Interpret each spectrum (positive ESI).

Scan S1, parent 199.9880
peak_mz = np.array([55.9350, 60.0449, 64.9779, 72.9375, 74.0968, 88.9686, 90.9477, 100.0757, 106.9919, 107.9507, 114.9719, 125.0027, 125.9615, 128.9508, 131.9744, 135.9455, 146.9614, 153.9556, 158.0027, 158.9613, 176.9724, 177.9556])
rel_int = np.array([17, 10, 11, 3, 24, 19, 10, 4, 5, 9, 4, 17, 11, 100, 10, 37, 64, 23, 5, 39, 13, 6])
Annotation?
Likely inorganic or metal-containing ion. Estimated probability 0.80. Elutes at 592 s.

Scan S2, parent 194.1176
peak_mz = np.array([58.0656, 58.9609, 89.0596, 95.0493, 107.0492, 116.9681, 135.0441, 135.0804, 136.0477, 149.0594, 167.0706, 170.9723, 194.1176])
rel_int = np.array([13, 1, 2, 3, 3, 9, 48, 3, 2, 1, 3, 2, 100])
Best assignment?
[M]+ of C11H16NO2; a weak lead is (4-carboxyphenyl)methyl-trimethylazanium, C[N+](C)(C)Cc1ccc(C(=O)O)cc1 or something close to it. Estimated probability 0.52. Elutes at 597 s.
Peaks: 58.0656 = C3H8N+; 95.0493 = C6H7O+ (C5H9NO lost); 107.0492 = C7H7O+ (C4H9NO lost); 135.0441 = C8H7O2+ (C3H9N lost); 135.0804 = C9H11O+ (C2H5NO lost); 194.1176 = C11H16NO2+ (precursor)
Possible structures for C11H16NO2 [M]+ (probability): (4-carboxyphenyl)methyl-trimethylazanium, C[N+](C)(C)Cc1ccc(C(=O)O)cc1: 0.41; (3-carboxyphenyl)methyl-trimethylazanium, C[N+](C)(C)Cc1cccc(C(=O)O)c1: 0.06; none of these: 0.53

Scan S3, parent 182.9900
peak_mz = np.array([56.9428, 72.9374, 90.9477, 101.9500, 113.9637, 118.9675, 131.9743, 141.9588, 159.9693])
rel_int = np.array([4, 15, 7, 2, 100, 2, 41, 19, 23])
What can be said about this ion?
Likely inorganic or metal-containing ion. Estimated probability 0.80. Elutes at 598 s.

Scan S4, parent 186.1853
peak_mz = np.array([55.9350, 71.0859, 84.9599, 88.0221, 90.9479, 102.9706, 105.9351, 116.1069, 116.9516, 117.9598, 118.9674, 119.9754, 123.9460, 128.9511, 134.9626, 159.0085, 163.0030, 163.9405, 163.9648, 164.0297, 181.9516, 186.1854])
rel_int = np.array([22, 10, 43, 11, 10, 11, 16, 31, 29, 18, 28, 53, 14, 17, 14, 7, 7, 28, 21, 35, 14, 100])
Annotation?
Likely formula C11H23NO ([M+H]+, ion C11H24NO+). Much of the strong signal is not assigned to this ion. Elutes at 597 s.

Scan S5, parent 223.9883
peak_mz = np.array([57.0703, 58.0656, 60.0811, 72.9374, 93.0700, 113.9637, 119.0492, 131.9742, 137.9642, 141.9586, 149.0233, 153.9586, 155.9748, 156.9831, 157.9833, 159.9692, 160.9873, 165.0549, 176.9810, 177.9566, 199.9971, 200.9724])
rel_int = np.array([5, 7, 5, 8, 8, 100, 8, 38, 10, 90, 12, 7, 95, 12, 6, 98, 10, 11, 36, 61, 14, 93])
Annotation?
Likely inorganic or metal-containing ion. Estimated probability 0.80. Elutes at 584 s.

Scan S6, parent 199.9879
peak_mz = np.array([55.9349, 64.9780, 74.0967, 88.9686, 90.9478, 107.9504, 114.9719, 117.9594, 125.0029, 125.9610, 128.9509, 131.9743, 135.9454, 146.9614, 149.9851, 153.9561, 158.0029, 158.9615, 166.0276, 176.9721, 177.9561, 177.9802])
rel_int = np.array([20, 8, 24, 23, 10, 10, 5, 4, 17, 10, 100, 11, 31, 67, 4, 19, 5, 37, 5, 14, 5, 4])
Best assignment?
Likely inorganic or metal-containing ion. Estimated probability 0.80. Elutes at 581 s.

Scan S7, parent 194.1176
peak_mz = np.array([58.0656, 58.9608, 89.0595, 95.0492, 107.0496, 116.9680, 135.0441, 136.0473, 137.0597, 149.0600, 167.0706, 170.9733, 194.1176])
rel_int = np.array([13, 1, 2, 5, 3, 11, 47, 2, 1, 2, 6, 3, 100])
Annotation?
[M]+ of C11H16NO2; a weak lead is (4-carboxyphenyl)methyl-trimethylazanium, C[N+](C)(C)Cc1ccc(C(=O)O)cc1 or something close to it. Estimated probability 0.51. Elutes at 586 s.
Peaks: 58.0656 = C3H8N+; 95.0492 = C6H7O+ (C5H9NO lost); 107.0496 = C7H7O+ (C4H9NO lost); 135.0441 = C8H7O2+ (C3H9N lost); 149.0600 = C9H9O2+ (C2H7N lost); 194.1176 = C11H16NO2+ (precursor)
Possible structures for C11H16NO2 [M]+ (probability): (4-carboxyphenyl)methyl-trimethylazanium, C[N+](C)(C)Cc1ccc(C(=O)O)cc1: 0.40; (3-carboxyphenyl)methyl-trimethylazanium, C[N+](C)(C)Cc1cccc(C(=O)O)c1: 0.06; none of these: 0.54

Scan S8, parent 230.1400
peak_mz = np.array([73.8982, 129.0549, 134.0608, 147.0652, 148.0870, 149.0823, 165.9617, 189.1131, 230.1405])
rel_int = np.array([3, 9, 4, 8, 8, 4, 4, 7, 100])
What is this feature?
Best ion formula, uncertain: C12H16N5+. This spectrum alone may not be enough to confirm it. Elutes at 582 s.

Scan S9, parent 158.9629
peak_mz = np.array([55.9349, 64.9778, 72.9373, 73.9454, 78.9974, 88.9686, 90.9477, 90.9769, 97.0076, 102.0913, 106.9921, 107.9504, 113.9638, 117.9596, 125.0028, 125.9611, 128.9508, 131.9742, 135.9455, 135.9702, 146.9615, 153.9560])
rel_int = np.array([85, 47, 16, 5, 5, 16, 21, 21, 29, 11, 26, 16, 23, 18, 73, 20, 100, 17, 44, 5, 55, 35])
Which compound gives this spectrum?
Likely inorganic or metal-containing ion. Estimated probability 0.80. Elutes at 574 s.

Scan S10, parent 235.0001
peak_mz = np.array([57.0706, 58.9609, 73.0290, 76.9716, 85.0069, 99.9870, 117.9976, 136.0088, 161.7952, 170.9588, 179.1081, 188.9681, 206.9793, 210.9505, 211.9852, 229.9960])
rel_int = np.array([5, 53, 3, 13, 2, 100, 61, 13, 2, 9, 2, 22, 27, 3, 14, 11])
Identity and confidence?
Likely inorganic or metal-containing ion. Estimated probability 0.80. Elutes at 588 s.

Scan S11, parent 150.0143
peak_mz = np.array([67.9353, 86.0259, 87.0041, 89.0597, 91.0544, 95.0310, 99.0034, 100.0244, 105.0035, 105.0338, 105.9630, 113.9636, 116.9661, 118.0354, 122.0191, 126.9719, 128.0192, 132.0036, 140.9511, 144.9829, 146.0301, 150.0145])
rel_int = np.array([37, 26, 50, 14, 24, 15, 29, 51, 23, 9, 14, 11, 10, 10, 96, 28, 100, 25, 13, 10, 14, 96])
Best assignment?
Mass differences fit H2O to 132.0036, CO to 122.0191. Elutes at 580 s.

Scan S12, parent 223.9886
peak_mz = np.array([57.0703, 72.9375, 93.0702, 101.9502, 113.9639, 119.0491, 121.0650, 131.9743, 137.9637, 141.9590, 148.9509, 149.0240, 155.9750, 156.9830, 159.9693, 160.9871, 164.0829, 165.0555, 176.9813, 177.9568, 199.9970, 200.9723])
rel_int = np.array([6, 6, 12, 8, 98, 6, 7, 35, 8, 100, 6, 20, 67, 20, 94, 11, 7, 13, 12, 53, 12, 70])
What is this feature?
Likely inorganic or metal-containing ion. Estimated probability 0.80. Elutes at 595 s.

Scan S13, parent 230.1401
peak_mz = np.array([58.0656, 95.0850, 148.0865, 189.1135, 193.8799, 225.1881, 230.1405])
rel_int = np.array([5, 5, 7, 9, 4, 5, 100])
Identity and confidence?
Best ion formula, uncertain: C12H16N5+. This spectrum alone may not be enough to confirm it. Estimated probability 0.84. Elutes at 593 s.
Peaks: 58.0656 = C3H8N+; 95.0850 = C7H11+; 148.0865 = C8H10N3+ (C4H6N2 lost); 189.1135 = C10H13N4+ (C2H3N lost); 230.1405 = C12H16N5+ (precursor)

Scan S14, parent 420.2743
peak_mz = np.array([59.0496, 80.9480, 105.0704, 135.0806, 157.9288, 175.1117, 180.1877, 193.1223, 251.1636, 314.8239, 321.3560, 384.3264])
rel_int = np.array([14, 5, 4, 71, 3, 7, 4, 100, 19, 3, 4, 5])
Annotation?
Likely CC(O)COc1ccc(C(C)(C)c2ccc(OCC(C)OCC(C)O)cc2)cc1 (C24H34O5, [M+NH4]+). Estimated probability 0.70. Elutes at 588 s.
Peaks: 59.0496 = C3H7O+; 105.0704 = C8H9+; 135.0806 = C9H11O+; 175.1117 = C12H15O+; 193.1223 = C12H17O2+ (piece *C(C)(C)c1ccc(OCC(C)O)cc1); 251.1636 = C15H23O3+ (piece *C(C)(C)c1ccc(OCC(C)OCC(C)O)cc1)
Possible structures for C24H34O5 [M+NH4]+ (probability): CC(O)COc1ccc(C(C)(C)c2ccc(OCC(C)OCC(C)O)cc2)cc1: 0.70; none of these: 0.30

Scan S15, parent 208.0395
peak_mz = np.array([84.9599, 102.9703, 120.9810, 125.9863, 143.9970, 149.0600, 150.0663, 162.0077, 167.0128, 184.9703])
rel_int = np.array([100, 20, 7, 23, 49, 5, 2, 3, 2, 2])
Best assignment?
Likely calcium adduct ion: CaC7H10N3O2+. Estimated probability 0.80. Elutes at 583 s.

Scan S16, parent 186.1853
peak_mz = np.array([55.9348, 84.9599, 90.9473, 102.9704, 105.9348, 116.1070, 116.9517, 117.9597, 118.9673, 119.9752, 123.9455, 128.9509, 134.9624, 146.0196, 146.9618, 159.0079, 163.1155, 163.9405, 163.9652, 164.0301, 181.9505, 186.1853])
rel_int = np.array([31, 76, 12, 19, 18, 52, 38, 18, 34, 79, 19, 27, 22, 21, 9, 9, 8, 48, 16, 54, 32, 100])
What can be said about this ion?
Likely formula C11H23NO ([M+H]+, ion C11H24NO+). Much of the strong signal is not assigned to this ion. Elutes at 583 s.

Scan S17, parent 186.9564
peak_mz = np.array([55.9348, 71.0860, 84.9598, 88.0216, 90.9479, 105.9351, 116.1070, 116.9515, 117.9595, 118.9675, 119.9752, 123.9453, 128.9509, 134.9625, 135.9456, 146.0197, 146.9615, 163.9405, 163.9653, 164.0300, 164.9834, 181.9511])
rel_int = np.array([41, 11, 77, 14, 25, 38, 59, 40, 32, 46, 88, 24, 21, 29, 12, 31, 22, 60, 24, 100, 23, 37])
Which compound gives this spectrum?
Likely inorganic or metal-containing ion. Estimated probability 0.80. Elutes at 576 s.

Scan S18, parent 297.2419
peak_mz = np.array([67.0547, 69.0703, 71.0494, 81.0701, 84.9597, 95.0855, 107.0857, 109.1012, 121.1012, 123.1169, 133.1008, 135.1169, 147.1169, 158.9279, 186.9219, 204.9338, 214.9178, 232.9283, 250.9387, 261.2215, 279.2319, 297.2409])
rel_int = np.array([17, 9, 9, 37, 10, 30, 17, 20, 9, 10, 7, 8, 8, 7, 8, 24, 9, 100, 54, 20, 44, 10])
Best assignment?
The ion is C18H33O3+. Estimated probability 0.97. Elutes at 586 s.
Peaks: 67.0547 = C5H7+; 69.0703 = C5H9+; 71.0494 = C4H7O+; 81.0701 = C6H9+; 95.0855 = C7H11+; 107.0857 = C8H11+; 109.1012 = C8H13+; 121.1012 = C9H13+; 123.1169 = C9H15+; 133.1008 = C10H13+; 135.1169 = C10H15+; 147.1169 = C11H15+; 261.2215 = C18H29O+ (2 H2O lost); 279.2319 = C18H31O2+ (H2O lost); 297.2409 = C18H33O3+ (precursor)

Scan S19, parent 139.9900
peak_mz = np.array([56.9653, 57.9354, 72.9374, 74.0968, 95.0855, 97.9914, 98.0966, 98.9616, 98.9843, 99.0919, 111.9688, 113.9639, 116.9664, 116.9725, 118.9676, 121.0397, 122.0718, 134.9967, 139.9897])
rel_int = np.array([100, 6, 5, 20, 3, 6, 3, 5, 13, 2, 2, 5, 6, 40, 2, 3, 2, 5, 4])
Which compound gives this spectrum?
Likely inorganic or metal-containing ion. Estimated probability 0.80. Elutes at 577 s.

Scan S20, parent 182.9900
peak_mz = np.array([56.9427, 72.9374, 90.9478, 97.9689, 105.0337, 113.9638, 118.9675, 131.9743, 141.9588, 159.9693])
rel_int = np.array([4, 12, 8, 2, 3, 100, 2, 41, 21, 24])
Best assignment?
Likely inorganic or metal-containing ion. Estimated probability 0.80. Elutes at 577 s.

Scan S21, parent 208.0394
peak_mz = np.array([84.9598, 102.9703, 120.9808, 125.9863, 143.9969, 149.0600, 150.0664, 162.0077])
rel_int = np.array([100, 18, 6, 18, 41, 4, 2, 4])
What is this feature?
Likely calcium adduct ion: CaC7H10N3O2+. Estimated probability 0.80. Elutes at 594 s.

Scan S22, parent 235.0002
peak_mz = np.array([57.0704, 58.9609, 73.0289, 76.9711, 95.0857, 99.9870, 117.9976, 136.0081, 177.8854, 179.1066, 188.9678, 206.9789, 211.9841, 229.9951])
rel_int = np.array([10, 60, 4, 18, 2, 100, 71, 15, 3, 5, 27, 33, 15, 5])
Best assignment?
Likely inorganic or metal-containing ion. Estimated probability 0.80. Elutes at 578 s.

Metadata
Acquired on: Q-Exactive plus
Sample metadata: run type: blank
Study: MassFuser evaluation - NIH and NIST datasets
